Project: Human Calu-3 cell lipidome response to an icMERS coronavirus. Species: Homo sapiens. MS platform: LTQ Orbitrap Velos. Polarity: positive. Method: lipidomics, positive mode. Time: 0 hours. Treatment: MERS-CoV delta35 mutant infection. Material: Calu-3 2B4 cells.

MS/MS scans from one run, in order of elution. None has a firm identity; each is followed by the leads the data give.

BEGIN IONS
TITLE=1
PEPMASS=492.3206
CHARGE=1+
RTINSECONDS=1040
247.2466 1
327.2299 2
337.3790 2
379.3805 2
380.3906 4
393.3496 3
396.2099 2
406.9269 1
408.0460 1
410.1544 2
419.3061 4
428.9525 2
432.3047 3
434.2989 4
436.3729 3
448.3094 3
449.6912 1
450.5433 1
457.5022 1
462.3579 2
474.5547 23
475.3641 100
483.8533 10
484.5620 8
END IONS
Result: Best ion formula, uncertain: C28H47NO4P+. Another ion of the same compound would help confirm this. Some main peaks are unassigned, so the spectrum may be mixed.

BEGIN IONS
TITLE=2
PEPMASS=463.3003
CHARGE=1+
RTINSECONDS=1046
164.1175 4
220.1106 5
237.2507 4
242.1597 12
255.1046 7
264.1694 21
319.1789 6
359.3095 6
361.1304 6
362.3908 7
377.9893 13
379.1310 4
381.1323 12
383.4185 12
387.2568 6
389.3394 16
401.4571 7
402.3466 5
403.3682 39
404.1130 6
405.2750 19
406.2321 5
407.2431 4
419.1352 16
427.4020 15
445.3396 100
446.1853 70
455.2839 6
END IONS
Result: Best ion formula, uncertain: C25H44NaO6+. Another ion of the same compound would help confirm this.

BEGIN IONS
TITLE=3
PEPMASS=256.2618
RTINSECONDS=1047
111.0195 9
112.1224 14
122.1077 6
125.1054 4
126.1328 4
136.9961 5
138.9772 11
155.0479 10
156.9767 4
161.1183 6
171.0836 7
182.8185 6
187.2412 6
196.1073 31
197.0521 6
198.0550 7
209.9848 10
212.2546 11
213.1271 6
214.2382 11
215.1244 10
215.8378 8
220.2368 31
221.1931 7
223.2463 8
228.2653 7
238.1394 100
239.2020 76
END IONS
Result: Best ion formula, uncertain: C16H34NO+. Some main peaks are unassigned, so the spectrum may be mixed.

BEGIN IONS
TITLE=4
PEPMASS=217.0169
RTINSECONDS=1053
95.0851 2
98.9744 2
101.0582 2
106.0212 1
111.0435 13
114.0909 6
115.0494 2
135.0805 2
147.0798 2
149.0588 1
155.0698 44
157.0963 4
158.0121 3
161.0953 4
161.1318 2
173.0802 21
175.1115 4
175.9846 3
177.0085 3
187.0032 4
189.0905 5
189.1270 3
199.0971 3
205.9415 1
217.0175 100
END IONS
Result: Unknown.

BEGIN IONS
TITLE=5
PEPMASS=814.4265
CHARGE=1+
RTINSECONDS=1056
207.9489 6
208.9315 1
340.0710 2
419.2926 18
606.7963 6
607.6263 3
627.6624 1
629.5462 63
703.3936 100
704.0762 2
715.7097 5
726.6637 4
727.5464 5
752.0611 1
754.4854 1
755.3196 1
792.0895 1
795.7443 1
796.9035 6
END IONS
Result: The ion is C51H60NO8+. This scan alone may not settle the call.

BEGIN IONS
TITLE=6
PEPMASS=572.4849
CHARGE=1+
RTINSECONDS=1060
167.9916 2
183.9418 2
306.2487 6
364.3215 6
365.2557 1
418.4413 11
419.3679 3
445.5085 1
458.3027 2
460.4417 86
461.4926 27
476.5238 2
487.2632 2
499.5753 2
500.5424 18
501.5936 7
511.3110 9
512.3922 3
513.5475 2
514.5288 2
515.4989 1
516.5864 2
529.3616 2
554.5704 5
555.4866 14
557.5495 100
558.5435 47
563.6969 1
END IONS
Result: Best ion formula, uncertain: C33H66NO6+.

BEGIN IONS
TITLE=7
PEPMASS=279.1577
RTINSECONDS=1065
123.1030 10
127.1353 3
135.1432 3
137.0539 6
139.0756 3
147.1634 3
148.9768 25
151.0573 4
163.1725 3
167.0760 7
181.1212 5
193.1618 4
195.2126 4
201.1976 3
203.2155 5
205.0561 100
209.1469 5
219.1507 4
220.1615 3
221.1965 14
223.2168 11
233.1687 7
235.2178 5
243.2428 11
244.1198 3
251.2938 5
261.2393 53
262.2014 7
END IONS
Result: The ion is C16H23O4+. This scan alone may not settle the call. Some main peaks are unassigned, so the spectrum may be mixed.

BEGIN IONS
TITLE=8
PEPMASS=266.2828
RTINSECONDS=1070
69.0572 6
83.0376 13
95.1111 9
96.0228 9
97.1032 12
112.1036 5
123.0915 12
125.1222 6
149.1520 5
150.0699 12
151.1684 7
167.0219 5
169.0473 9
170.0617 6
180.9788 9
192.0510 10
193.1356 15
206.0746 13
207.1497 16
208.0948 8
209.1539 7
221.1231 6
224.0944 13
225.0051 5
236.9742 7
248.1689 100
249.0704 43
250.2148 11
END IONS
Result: Best ion formula, uncertain: C18H36N+. This scan alone may not settle the call. Some main peaks are unassigned, so the spectrum may be mixed.
